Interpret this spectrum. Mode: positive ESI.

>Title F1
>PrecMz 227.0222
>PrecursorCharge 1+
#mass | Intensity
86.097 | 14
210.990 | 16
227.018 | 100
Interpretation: Reads as inorganic or metal-containing ion. This scan alone may not settle the call. Estimated probability 0.78. Elutes at 3.2 min.

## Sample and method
Species: Trichormus variabilis ATCC 29413
Acquired on: Q Exactive HF
Study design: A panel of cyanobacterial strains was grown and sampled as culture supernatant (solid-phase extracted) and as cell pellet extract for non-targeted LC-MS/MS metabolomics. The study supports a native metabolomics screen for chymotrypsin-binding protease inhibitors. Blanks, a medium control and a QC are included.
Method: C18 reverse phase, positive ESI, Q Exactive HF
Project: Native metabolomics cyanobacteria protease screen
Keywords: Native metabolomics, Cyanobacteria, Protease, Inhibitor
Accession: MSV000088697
